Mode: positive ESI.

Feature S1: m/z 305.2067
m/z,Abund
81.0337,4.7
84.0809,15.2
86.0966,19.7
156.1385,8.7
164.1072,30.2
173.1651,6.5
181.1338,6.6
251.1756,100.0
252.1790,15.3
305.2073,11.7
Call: Precursor loses 3 H2O to 251.1756. Ranked ion formulas (unconfirmed): C14H29N2O5+ 0.80. The first would be C14H28N2O5 as [M+H]+. If C14H29N2O5+: fragment formulas: 251.1756 C14H23N2O2+, 173.1651 C9H21N2O+, 164.1072 C10H14NO+, 156.1385 C9H18NO+, 86.0966 C5H12N+, 84.0809 C5H10N+, 81.0337 C5H5O+. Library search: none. RT 0.5 min.

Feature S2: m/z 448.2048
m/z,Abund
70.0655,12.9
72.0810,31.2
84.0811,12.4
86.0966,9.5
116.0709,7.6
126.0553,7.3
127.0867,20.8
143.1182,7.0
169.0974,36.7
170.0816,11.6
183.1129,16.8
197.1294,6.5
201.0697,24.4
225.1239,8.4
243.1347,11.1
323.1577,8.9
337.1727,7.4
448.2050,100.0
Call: Small ions: 170.0816 C8H12NO3+, 169.0974 C8H13N2O2+, 143.1182 C7H15N2O+, 127.0867 C6H11N2O+, 126.0553 C6H8NO2+, 116.0709 C5H10NO2+, 86.0966 C5H12N+, 84.0811 C5H10N+, 72.0810 C4H10N+, 70.0655 C4H8N+. Often a marker: 86.0966 (leucine or isoleucine immonium), 84.0811 (lysine or pipecolate immonium), 70.0655 (proline immonium); isomers are possible. Formula: undetermined. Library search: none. RT 0.6 min.

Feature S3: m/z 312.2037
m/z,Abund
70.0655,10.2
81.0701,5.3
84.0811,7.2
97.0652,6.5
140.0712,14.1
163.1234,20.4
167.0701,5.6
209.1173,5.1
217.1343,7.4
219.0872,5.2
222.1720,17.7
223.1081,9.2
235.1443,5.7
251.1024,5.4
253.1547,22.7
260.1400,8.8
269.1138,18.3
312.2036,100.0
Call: Small ions: 163.1234 C10H15N2+, 97.0652 C6H9O+, 84.0811 C5H10N+, 81.0701 C6H9+, 70.0655 C4H8N+. Often a marker: 84.0811 (lysine or pipecolate immonium), 70.0655 (proline immonium); isomers are possible. Formula: undetermined. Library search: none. RT 0.8 min.

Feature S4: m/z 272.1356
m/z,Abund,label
61.0401,30.9,
69.0451,4.1,C3H5N2+
74.0239,4.3,C2H4NO2+
98.0350,4.0,C3H4N3O+
100.0507,5.3,C3H6N3O+
129.1025,6.2,C6H13N2O+
166.0977,34.7,C8H12N3O+
186.1240,4.3,C8H16N3O2+
212.1033,100.0,C9H14N3O3+
213.1071,9.5,
229.1296,10.8,C9H17N4O3+
272.1354,17.9,C10H18N5O4+ precursor
Call: Ion C10H18N5O4+, likely [M+H]+ of C10H17N5O4; structure open. Likely class: Carboxylic acids and derivatives. (p = 0.86). RT 0.9 min.

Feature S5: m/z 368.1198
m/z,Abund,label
70.0657,5.7,C4H8N+
99.0440,5.6,C5H7O2+
117.0549,9.0,C5H9O3+
136.0619,6.2,C5H6N5+
146.0602,6.1,C9H8NO+
156.0809,12.5,C11H10N+
162.0772,6.2,
183.0997,7.1,
188.0711,15.4,C11H10NO2+
189.0742,6.6,
206.0677,7.5,C8H8N5O2+
229.0981,19.7,C13H13N2O2+
234.0624,8.4,C9H8N5O3+
252.0729,100.0,C9H10N5O4+
258.1856,5.2,
276.1236,7.7,
332.1125,8.7,
349.1394,7.5,
Call: Ion C14H18N5O7+, likely [M+H]+ of C14H17N5O7; structure open. Likely class: Purine nucleosides. A better scan would help confirm this. (p = 0.81). RT 0.9 min.
Structure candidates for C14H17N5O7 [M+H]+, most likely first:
O=C(O)CC(Nc1ncnc2c1ncn2C1CC(O)C(CO)O1)C(=O)O (in silico) (0.17)
none of these (0.83)

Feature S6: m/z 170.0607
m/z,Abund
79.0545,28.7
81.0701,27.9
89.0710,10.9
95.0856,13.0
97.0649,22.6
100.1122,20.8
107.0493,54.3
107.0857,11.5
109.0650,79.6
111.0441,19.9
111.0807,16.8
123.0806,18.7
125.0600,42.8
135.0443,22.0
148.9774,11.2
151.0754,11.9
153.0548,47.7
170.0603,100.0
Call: Best ion formula, uncertain: C11H8NO+. Another ion of the same compound would help confirm this. Much of the strong signal is not assigned to this ion. RT 1.1 min.

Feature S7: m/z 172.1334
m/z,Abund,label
93.0700,14.9,C7H9+
95.0856,11.6,C7H11+
97.0650,14.1,C6H9O+
100.1122,19.7,C6H14N+
107.0856,15.0,C8H11+
109.1013,12.3,C8H13+
111.0807,11.7,C7H11O+
125.0964,11.5,C8H13O+
126.0916,10.8,C7H12NO+
130.9667,13.2,
137.0965,34.1,C9H13O+
139.0757,28.5,
148.9772,14.2,
153.0912,12.2,
154.0865,15.3,
154.1228,100.0,C9H16NO+
157.0861,23.8,
172.1334,56.5,C9H18NO2+ precursor
Call: Ion C9H18NO2+, likely [M+H]+ of C9H17NO2; structure open. (p = 0.90). RT 1.3 min.
Structure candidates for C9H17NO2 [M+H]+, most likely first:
gabapentin, NCC1(CC(=O)O)CCCCC1 (0.35)
none of these (0.65)

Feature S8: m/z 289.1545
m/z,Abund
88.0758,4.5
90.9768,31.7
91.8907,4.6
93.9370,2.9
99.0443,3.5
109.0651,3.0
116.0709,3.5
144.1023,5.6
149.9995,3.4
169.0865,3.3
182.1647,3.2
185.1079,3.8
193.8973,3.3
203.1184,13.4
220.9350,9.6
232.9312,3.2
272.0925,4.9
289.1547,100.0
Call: Small ions: 169.0865 C9H13O3+, 144.1023 C7H14NO2+, 116.0709 C5H10NO2+, 109.0651 C7H9O+, 99.0443 C5H7O2+, 88.0758 C4H10NO+. Formula: undetermined. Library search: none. RT 1.6 min.

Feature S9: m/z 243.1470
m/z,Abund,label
81.0701,7.6,C6H9+
86.0965,37.1,C5H12N+
93.0700,8.0,C7H9+
99.0441,6.2,
107.0856,9.3,C8H11+
109.0648,7.6,C7H9O+
113.0599,11.7,
119.0856,6.7,C9H11+
121.0650,25.2,C8H9O+
123.0806,9.2,C8H11O+
125.0963,6.8,C8H13O+
143.1072,7.5,
144.1022,7.3,
165.0913,8.7,
179.1072,6.4,
207.1017,6.6,
225.1023,8.3,
243.1470,100.0,C13H20N2NaO+ precursor
Call: Ion C13H20N2NaO+, likely [M+Na]+ of C13H20N2O; structure open. Likely class: Benzene and substituted derivatives. Another ion of the same compound would help confirm this. (p = 0.89). RT 1.9 min.

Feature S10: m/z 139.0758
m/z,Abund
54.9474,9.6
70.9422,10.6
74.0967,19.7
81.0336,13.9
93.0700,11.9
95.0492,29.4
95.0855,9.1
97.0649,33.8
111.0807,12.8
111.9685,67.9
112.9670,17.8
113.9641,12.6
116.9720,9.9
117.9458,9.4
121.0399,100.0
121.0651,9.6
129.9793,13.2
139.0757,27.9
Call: Best ion formula, uncertain: C8H11O2+. The call may need more than this one scan. Much of the strong signal is not assigned to this ion. RT 2.0 min.

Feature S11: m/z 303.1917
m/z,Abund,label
72.0812,6.0,C4H10N+
86.0966,21.7,C5H12N+
88.0394,4.0,C3H6NO2+
98.0966,5.1,C6H12N+
125.0601,4.0,C7H9O2+
130.0502,13.0,C5H8NO3+
132.1023,7.8,C6H14NO2+
144.0814,5.3,C10H10N+
144.1022,100.0,C7H14NO2+
145.1058,7.9,
159.0919,11.6,C10H11N2+
197.0449,45.1,
198.1126,5.7,C10H16NO3+
241.0708,19.8,
269.1750,7.0,
287.1393,5.2,
303.1917,6.3,C14H27N2O5+ precursor
Call: Ion C14H27N2O5+, likely [M+H]+ of C14H26N2O5; structure open. Likely class: Carboxylic acids and derivatives. (p = 0.83). RT 2.4 min.

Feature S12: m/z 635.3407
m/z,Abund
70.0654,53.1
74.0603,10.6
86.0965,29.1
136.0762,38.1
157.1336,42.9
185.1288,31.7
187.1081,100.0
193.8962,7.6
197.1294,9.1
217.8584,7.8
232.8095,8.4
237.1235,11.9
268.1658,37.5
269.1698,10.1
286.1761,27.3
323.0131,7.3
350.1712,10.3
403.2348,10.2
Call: Small ions: 157.1336 C8H17N2O+, 136.0762 C8H10NO+, 86.0965 C5H12N+, 74.0603 C3H8NO+, 70.0654 C4H8N+. Often a marker: 136.0762 (tyrosine immonium), 86.0965 (leucine or isoleucine immonium), 70.0654 (proline immonium); isomers are possible. Ranked ion formulas (unconfirmed): C30H47N6O9+ 0.10. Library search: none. RT 2.5 min.

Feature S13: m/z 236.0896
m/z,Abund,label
86.0966,49.4,C5H12N+
95.0856,12.1,C7H11+
99.0442,23.6,C5H7O2+
109.0650,14.8,C7H9O+
109.1015,10.2,C8H13+
119.0858,22.7,C9H11+
126.1280,39.1,
133.1015,12.0,
136.0373,19.6,C5H7NNaO2+
137.0965,38.4,C9H13O+
165.0911,27.6,C10H13O2+
177.0912,10.3,
183.1020,19.3,C10H15O3+
191.1434,14.0,
201.1127,28.8,
219.1016,14.7,
219.1382,12.3,
236.0895,100.0,C10H15NNaO4+ precursor
Call: Ion C10H15NNaO4+, likely [M+Na]+ of C10H15NO4; structure open. Another ion of the same compound would help confirm this. (p = 0.79). RT 2.7 min.

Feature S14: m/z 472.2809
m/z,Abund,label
70.0655,9.1,C4H8N+
72.0812,14.6,C4H10N+
84.0810,9.4,C5H10N+
86.0965,24.5,C5H12N+
89.0599,7.9,
107.0495,14.6,C7H7O+
126.1283,4.4,C8H16N+
137.0603,10.6,C8H9O2+
148.0480,4.1,
149.0600,9.6,C9H9O2+
180.1027,4.7,C10H14NO2+
206.1180,100.0,C12H16NO2+
207.1216,17.2,
236.1290,6.0,C13H18NO3+
250.1439,12.7,C14H20NO3+
349.0832,5.2,
455.2557,6.4,C26H35N2O5+
472.2813,34.7,C26H38N3O5+ precursor
Call: Ion C26H38N3O5+, likely [M+H]+ of C26H37N3O5; structure open. (p = 0.88). RT 2.8 min.
Structure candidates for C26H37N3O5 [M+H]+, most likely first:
COc1cc(CCC(=O)NCCCCNCCCNC(=O)CCc2ccc(O)cc2)ccc1O (in silico) (0.18)
none of these (0.82)

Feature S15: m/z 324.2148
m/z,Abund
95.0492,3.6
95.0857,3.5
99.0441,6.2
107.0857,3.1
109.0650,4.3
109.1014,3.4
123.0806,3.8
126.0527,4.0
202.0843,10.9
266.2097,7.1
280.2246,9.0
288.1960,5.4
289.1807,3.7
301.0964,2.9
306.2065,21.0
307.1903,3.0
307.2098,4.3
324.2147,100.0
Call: Precursor loses CO2 to 280.2246. Small ions: 123.0806 C8H11O+, 109.1014 C8H13+, 109.0650 C7H9O+, 107.0857 C8H11+, 99.0441 C5H7O2+, 95.0857 C7H11+, 95.0492 C6H7O+. Formula: undetermined. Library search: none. RT 3.3 min.

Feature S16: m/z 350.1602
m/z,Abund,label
81.0701,9.4,C6H9+
93.0701,7.6,C7H9+
105.0699,10.1,C8H9+
107.0856,10.7,C8H11+
109.0650,13.7,C7H9O+
123.0443,24.2,C7H7O2+
133.0651,100.0,C9H9O+
134.0685,9.4,
142.0502,13.4,
148.0760,9.1,
151.0754,24.8,C9H11O2+
165.0547,30.3,C9H9O3+
166.0865,10.0,C9H12NO2+
224.1285,7.2,C12H18NO3+
226.0533,32.8,
232.1208,31.7,
233.1287,22.6,
291.1339,21.7,
Call: Ion C18H24NO6+, likely [M+NH4]+ of C18H20O6; structure open. (p = 0.81). RT 3.4 min.

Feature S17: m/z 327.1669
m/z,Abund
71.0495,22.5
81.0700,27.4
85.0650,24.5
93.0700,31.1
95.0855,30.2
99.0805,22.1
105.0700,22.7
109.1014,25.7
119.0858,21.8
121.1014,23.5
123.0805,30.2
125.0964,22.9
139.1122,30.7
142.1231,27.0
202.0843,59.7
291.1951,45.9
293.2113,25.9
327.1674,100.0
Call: Small ions: 142.1231 C8H16NO+, 139.1122 C9H15O+, 125.0964 C8H13O+, 123.0805 C8H11O+, 121.1014 C9H13+, 119.0858 C9H11+, 109.1014 C8H13+, 105.0700 C8H9+, 99.0805 C6H11O+, 95.0855 C7H11+, 93.0700 C7H9+, 85.0650 C5H9O+, 81.0700 C6H9+, 71.0495 C4H7O+. Formula: undetermined. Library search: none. RT 3.6 min.

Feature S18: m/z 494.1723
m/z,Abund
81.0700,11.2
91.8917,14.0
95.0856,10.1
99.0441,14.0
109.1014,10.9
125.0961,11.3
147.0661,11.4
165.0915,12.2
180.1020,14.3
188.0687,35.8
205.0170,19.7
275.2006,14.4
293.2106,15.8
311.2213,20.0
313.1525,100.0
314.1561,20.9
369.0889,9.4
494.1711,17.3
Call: Small ions: 165.0915 C10H13O2+, 125.0961 C8H13O+, 109.1014 C8H13+, 99.0441 C5H7O2+, 95.0856 C7H11+, 81.0700 C6H9+. Formula: undetermined. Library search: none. RT 3.6 min.

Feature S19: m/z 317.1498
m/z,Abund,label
55.0547,10.3,C4H7+
58.0656,39.1,C3H8N+
69.0702,17.6,C5H9+
83.0857,11.7,C6H11+
97.1014,9.6,C7H13+
99.0442,11.8,C5H7O2+
104.0707,76.8,C4H10NO2+
137.0599,10.0,C8H9O2+
194.1179,13.4,C11H16NO2+
229.1339,8.9,C14H17N2O+
243.1132,10.6,C14H15N2O2+
257.1286,45.2,C15H17N2O2+
258.1328,9.4,
285.1237,65.0,C16H17N2O3+
286.1270,10.0,
298.2742,100.0,
299.2779,37.5,
301.1534,12.5,
Call: Ion C17H21N2O4+, likely [M+H]+ of C17H20N2O4; structure open. A better scan would help confirm this. (p = 0.86). RT 3.7 min.

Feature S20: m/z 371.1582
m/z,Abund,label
81.0701,20.9,C6H9+
89.0599,10.4,
95.0856,11.1,C7H11+
107.0856,17.8,C8H11+
119.0857,10.7,C9H11+
123.0807,10.3,C8H11O+
127.0757,9.8,C7H11O2+
146.0580,14.5,C7H9NNaO+
149.0962,9.5,C10H13O+
159.1168,9.4,C12H15+
163.1119,12.0,C11H15O+
202.0843,100.0,C10H13NNaO2+
246.1127,9.6,C14H16NO3+
248.1280,14.3,C14H18NO3+
325.1525,58.5,C17H22N2NaO3+
339.1315,59.1,C17H20N2NaO4+
340.1356,12.4,
353.2478,24.9,
Call: Ion C18H24N2NaO5+, likely [M+Na]+ of C18H24N2O5; structure open. Another ion of the same compound would help confirm this. (p = 0.81). RT 3.7 min.

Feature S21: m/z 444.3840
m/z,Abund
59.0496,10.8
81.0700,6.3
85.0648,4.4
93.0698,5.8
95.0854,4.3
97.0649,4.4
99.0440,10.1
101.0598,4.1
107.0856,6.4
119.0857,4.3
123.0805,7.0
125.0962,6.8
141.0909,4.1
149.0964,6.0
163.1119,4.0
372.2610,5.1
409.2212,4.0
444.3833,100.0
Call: Ranked ion formulas (unconfirmed): C29H50NO2+ 0.88. The first would be C29H49NO2 as [M+H]+. If C29H50NO2+: peaks explained: 163.1119 C11H15O+, 149.0964 C10H13O+, 141.0909 C8H13O2+, 125.0962 C8H13O+, 123.0805 C8H11O+, 119.0857 C9H11+, 107.0856 C8H11+, 101.0598 C5H9O2+, 99.0440 C5H7O2+, 97.0649 C6H9O+, 95.0854 C7H11+, 93.0698 C7H9+, 85.0648 C5H9O+, 81.0700 C6H9+, 59.0496 C3H7O+. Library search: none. RT 3.8 min.

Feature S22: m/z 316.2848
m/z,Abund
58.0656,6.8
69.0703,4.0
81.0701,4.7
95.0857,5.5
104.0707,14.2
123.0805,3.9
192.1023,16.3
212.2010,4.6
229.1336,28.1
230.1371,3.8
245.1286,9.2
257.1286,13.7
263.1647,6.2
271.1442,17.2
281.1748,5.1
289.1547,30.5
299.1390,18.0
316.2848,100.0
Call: Best ion formula, uncertain: C18H38NO3+. Much of the strong signal is not assigned to this ion. RT 3.8 min.

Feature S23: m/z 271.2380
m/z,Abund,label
86.0965,48.2,C5H12N+
90.9767,13.6,
95.0856,10.8,C7H11+
109.1012,15.3,C8H13+
121.1013,8.8,C9H13+
126.1277,9.8,C8H16N+
128.1073,53.2,C7H14NO+
137.0963,9.1,C9H13O+
138.0553,13.0,
141.0912,9.2,C8H13O2+
144.0447,11.0,
145.1338,100.0,C7H17N2O+
193.1229,12.2,
236.1642,34.3,
237.1493,9.2,
254.1751,14.6,
256.0969,13.8,
271.2382,36.8,C15H31N2O2+ precursor
Call: Best ion formula, uncertain: C15H31N2O2+. (p = 0.58). RT 3.9 min.
Structure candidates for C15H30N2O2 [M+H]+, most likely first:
CCCCCCCC(=O)NCCCCCNC(C)=O (in silico) (0.15)
none of these (0.85)

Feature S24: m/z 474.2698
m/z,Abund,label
83.0856,24.2,C6H11+
87.0441,45.8,C4H7O2+
103.0390,100.0,C4H7O3+
111.0806,16.0,C7H11O+
121.0651,20.3,C8H9O+
129.0913,32.6,C7H13O2+
135.0808,17.7,C9H11O+
147.0443,83.5,C9H7O2+
161.0597,20.6,C10H9O2+
231.1379,56.9,C15H19O2+
245.1537,16.2,C16H21O2+
275.1642,32.6,
307.1903,75.7,C18H27O4+
308.1936,18.6,
393.2271,76.9,C22H33O6+
394.2303,29.8,
439.2325,64.8,C23H35O8+
440.2356,16.7,
Call: Ion C23H40NO9+, likely [M+NH4]+ of C23H36O9; structure open. (p = 0.87). RT 4.0 min.

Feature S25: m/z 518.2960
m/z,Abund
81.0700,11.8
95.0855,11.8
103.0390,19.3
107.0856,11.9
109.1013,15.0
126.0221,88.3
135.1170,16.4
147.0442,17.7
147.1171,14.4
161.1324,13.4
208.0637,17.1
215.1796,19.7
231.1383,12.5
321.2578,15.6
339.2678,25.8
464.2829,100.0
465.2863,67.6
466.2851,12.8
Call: Small ions: 161.1324 C12H17+, 147.1171 C11H15+, 135.1170 C10H15+, 109.1013 C8H13+, 107.0856 C8H11+, 103.0390 C4H7O3+, 95.0855 C7H11+, 81.0700 C6H9+. Ranked ion formulas (unconfirmed): C29H44NO5S+ 0.14. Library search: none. RT 4.1 min.

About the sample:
Species: Homo sapiens
Mass spectrometer: Q Exactive
Study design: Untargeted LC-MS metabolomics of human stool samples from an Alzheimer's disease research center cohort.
Sample: material: stool
Project: U19 Stanford ADRC Samples
Keywords: metabolomics, stool samples
Repository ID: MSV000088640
